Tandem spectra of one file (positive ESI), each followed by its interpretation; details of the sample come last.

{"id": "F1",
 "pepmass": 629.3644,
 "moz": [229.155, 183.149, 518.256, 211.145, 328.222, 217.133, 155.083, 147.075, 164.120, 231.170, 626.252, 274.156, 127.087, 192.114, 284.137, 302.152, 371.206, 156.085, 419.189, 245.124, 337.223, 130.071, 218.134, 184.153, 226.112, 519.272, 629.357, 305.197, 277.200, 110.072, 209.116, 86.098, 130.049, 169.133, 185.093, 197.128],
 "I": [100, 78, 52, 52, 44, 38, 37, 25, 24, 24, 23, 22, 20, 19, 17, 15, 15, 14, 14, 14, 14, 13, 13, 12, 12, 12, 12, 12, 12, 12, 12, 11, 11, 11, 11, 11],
 "ion": ["C11H21N2O3+", "C10H19N2O+", "", "C11H19N2O2+", "", "C13H17N2O+", "C7H11N2O2+", "", "", "C11H23N2O3+", "", "C15H20N3O2+", "C6H11N2O+", "C10H14N3O+", "C11H18N5O4+", "", "", "", "C20H27N4O6+", "", "", "", "", "", "", "", "", "", "", "C5H8N3+", "", "C5H12N+", "", "C9H17N2O+", "C8H13N2O3+", "C10H17N2O2+"]}
ID: [M+H]+ of C32H48N6O7; a weak lead is CCC(C)C(NC(=O)C1CCCN1C(=O)C(Cc1ccccc1)NC(=O)C1CCCN1C(=O)CN)C(=O)NC(C(=O)O)C(C)C or something close to it. Likely class: Polypeptides. This scan alone may not settle the call. Estimated probability 0.51. Observed at 301 s.
Candidates for C32H48N6O7 [M+H]+, with the chance of each: CCC(C)C(NC(=O)C1CCCN1C(=O)C(Cc1ccccc1)NC(=O)C1CCCN1C(=O)CN)C(=O)NC(C(=O)O)C(C)C (0.37); CC(C)CC(NC(=O)C1CCCN1C(=O)C(Cc1ccccc1)NC(=O)C1CCCN1C(=O)CN)C(=O)NC(C(=O)O)C(C)C (in silico) (0.06); none of these (0.57)

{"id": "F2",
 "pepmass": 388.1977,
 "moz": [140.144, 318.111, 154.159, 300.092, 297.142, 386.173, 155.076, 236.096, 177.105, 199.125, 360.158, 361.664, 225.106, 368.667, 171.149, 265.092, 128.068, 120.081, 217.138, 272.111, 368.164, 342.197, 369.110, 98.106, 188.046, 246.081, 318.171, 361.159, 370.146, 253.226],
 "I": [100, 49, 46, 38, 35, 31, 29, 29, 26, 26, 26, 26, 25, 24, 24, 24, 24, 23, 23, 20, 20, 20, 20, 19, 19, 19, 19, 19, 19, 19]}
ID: By mass alone: 154.159 C10H20N+, 140.144 C9H18N+. No formula scored well. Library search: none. Observed at 312 s.

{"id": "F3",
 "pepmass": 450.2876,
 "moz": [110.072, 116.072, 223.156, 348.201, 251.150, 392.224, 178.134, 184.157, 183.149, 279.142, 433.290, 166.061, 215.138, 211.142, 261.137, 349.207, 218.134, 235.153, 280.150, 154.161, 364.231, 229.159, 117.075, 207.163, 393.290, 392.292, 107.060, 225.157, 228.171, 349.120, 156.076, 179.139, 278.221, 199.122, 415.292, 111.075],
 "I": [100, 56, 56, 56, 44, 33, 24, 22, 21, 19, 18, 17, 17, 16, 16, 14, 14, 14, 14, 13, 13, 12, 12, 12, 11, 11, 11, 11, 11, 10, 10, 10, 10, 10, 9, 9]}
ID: By mass alone: 154.161 C10H20N+, 116.072 C5H10NO2+. No formula scored well. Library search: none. Observed at 305 s.

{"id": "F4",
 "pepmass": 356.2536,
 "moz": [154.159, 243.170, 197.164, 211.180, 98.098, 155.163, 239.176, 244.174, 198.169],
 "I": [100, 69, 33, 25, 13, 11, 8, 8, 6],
 "ion": ["C10H20N+", "C12H23N2O3+", "C11H21N2O+", "C12H23N2O+", "C6H12N+", "", "C13H23N2O2+", "", ""]}
ID: Ion C18H34N3O4+, likely [M+H]+ of C18H33N3O4; structure open. This scan alone may not settle the call. Estimated probability 0.74. Observed at 291 s.

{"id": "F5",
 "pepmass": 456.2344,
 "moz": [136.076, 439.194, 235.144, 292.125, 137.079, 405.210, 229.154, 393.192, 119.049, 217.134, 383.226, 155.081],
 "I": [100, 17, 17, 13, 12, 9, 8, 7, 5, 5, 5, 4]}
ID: Ranked ion formulas (unconfirmed): C21H34N3O8+ (score 0.08, explains 97%). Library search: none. Observed at 311 s.

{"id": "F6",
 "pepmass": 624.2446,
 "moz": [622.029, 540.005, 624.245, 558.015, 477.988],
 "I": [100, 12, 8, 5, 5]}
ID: Composition C29H39N5NaO7S+; not identified further. This ion alone may not settle the call. Much of the strong signal is not assigned to this ion. Observed at 304 s.

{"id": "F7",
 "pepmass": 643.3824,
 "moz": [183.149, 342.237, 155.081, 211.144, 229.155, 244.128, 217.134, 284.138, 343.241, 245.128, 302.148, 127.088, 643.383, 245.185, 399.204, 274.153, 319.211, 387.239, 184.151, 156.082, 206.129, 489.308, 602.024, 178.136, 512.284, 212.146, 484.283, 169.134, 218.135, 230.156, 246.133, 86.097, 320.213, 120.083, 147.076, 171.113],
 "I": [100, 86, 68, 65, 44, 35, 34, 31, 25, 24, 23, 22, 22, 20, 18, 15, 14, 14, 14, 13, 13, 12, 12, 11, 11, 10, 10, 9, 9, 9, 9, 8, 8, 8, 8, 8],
 "ion": ["C10H19N2O+", "", "C7H11N2O2+", "C11H19N2O2+", "C11H21N2O3+", "", "C13H17N2O+", "", "", "", "", "C6H11N2O+", "C33H51N6O7+ (precursor)", "C12H25N2O3+", "", "", "", "", "", "", "C11H16N3O+", "", "", "C10H16N3+", "C27H38N5O5+", "", "", "C9H17N2O+", "", "", "", "C5H12N+", "", "C8H10N+", "C5H11N2O3+", "C8H15N2O2+"]}
ID: [M+H]+ of C33H50N6O7; a weak lead is CCC(C)C(NC(=O)C1CCCN1C(=O)C(Cc1ccccc1)NC(=O)C1CCCN1C(=O)CN)C(=O)NC(CC(C)C)C(=O)O or something close to it. Likely class: Polypeptides. Estimated probability 0.51. Observed at 313 s.
Candidates for C33H50N6O7 [M+H]+, with the chance of each: CCC(C)C(NC(=O)C(NC(=O)C1CCCN1C(=O)C(Cc1ccccc1)NC(=O)C1CCCN1C(=O)CN)C(C)CC)C(=O)O (0.09); CCC(C)C(NC(=O)C1CCCN1C(=O)C(Cc1ccccc1)NC(=O)C1CCCN1C(=O)CN)C(=O)NC(CC(C)C)C(=O)O (0.03); none of these (0.88)

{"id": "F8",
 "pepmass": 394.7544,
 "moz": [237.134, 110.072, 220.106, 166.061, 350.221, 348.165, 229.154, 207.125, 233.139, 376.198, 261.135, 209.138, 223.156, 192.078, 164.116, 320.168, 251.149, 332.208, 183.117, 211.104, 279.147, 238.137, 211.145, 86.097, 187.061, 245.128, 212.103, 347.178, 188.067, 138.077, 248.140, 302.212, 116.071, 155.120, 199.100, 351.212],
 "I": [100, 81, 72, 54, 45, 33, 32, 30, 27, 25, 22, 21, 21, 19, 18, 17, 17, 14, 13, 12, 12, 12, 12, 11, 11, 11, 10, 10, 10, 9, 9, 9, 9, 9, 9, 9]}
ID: By mass alone: 155.120 C8H15N2O+, 116.071 C5H10NO2+, 86.097 C5H12N+. No formula scored well. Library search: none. Observed at 304 s.

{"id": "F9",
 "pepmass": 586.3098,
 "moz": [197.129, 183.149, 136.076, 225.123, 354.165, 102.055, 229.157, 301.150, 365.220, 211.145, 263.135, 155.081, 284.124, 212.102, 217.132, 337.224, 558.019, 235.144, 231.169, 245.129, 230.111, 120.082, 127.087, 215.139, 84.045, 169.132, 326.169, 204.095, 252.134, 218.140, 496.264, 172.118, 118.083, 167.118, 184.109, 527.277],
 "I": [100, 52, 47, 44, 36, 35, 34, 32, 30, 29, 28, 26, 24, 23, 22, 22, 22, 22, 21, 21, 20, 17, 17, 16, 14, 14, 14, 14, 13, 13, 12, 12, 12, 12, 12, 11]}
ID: By mass alone: 102.055 C4H8NO2+, 84.045 C4H6NO+. No formula scored well. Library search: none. Observed at 301 s.

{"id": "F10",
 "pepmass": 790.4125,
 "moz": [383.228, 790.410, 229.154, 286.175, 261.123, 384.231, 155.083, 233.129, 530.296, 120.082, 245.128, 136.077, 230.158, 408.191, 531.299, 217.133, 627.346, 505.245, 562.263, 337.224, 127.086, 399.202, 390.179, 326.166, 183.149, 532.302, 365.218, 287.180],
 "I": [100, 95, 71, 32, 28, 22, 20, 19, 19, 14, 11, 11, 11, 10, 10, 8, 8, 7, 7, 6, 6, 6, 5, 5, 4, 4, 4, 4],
 "ion": ["", "C41H56N7O9+ (precursor)", "C11H21N2O3+", "", "", "", "C7H11N2O2+", "C13H17N2O2+", "", "C8H10N+", "C14H17N2O2+", "C8H10NO+", "", "", "", "C13H17N2O+", "", "", "", "", "C6H11N2O+", "", "", "", "C10H19N2O+", "", "", ""]}
ID: [M+H]+ of C41H55N7O9; probably CCC(C)C(NC(=O)C1CCCN1C(=O)CNC(=O)C1CCCN1C(=O)C(Cc1ccccc1)NC(=O)C1CCCN1C(=O)C(N)Cc1ccc(O)cc1)C(=O)O or a near isomer. Estimated probability 0.72. Observed at 299 s.
Candidates for C41H55N7O9 [M+H]+, with the chance of each: CCC(C)C(NC(=O)C1CCCN1C(=O)CNC(=O)C1CCCN1C(=O)C(Cc1ccccc1)NC(=O)C1CCCN1C(=O)C(N)Cc1ccc(O)cc1)C(=O)O (0.72); none of these (0.28)

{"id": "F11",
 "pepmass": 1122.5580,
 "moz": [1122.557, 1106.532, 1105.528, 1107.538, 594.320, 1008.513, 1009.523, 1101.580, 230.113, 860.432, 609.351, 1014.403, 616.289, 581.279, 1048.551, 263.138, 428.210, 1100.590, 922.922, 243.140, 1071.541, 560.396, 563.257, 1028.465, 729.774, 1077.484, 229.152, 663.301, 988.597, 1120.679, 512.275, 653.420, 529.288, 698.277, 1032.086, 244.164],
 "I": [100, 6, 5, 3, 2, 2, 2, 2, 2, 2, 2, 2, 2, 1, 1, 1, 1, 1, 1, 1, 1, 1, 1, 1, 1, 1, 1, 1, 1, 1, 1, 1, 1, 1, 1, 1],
 "ion": ["C55H77N11NaO13+ (precursor)", "C54H73N11NaO13+ (CH4 lost)", "C55H74N10NaO13+ (NH3 lost)", "", "", "", "", "", "", "", "", "", "", "", "", "", "", "", "", "", "", "", "", "", "", "", "", "", "", "", "", "", "", "", "", ""]}
ID: [M+Na]+ of C55H77N11O13; a weak lead is CCC(C)C(NC(=O)C1CCCN1C(=O)CNC(=O)C1CCCN1C(=O)C(Cc1ccccc1)NC(=O)C1CCCN1C(=O)C(Cc1ccc(O)cc1)NC(=O)C(N)C(C)C)C(=O)N1CCCC1C(=O)NC(CC(N)=O)C(=O)O or something close to it. Likely class: Carboxylic acids and derivatives. This ion alone may not settle the call. Estimated probability 0.54. Observed at 298 s.

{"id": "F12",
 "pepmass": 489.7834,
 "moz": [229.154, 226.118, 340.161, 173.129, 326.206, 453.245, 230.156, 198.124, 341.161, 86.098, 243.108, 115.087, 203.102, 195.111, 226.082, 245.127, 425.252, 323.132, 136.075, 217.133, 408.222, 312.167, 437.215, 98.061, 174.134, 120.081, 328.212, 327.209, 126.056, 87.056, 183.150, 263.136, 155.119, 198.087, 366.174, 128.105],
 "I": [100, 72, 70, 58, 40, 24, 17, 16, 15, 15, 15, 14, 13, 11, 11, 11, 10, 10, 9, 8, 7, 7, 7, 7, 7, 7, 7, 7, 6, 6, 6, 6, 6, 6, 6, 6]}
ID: By mass alone: 115.087 C5H11N2O+, 87.056 C3H7N2O+, 86.098 C5H12N+. No formula scored well. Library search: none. Observed at 292 s.

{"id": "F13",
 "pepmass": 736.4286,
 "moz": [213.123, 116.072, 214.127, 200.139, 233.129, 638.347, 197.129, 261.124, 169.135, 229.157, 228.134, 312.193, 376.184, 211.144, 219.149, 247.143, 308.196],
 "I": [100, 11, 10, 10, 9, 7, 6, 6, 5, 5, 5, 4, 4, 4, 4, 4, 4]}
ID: By mass alone: 116.072 C5H10NO2+. No formula scored well. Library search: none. Observed at 301 s.

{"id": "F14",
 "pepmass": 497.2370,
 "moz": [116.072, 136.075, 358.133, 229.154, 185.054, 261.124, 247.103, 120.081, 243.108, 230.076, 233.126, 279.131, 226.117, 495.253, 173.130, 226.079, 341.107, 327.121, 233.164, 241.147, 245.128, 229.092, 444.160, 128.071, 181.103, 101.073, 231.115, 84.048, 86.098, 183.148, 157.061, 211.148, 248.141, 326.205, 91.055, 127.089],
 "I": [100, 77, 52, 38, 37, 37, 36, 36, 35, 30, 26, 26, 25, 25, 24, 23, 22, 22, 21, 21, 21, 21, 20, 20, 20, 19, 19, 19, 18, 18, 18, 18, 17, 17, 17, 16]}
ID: Losses from the precursor: C12H20O10 to 173.130. By mass alone: 116.072 C5H10NO2+, 86.098 C5H12N+. Possible markers: 86.098 (leucine or isoleucine immonium). No formula scored well. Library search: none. Observed at 292 s.

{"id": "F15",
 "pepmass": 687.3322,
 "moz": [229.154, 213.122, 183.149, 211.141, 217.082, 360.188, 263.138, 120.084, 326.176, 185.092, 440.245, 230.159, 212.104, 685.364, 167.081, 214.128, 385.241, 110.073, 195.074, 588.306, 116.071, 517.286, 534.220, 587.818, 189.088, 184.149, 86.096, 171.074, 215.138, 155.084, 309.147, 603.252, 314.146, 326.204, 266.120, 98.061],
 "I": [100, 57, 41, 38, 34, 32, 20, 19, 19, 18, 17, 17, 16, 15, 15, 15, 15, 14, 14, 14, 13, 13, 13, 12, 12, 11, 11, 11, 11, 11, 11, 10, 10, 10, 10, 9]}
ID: By mass alone: 116.071 C5H10NO2+, 86.096 C5H12N+. No formula scored well. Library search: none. Observed at 298 s.

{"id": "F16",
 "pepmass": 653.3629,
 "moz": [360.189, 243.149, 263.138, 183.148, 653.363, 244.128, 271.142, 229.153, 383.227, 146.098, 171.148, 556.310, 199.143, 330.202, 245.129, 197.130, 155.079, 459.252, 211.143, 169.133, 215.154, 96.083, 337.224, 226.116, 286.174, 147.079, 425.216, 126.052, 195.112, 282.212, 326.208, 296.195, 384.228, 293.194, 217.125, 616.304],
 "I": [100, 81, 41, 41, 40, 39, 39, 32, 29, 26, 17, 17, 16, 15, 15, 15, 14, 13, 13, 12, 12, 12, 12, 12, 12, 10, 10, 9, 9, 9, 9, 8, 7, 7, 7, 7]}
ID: By mass alone: 96.083 C6H10N+. No formula scored well. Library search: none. Observed at 294 s.

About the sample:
Mass spectrometer: maxis
Preparation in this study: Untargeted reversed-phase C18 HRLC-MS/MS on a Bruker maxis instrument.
Study design: Untargeted metabolomics of two growth media, cation-adjusted Mueller-Hinton broth and RPMI, each with or without Staphylococcus aureus. The design compares culture against medium-only controls in each medium.
Run type: medium control
Medium: CA-MHB
Title: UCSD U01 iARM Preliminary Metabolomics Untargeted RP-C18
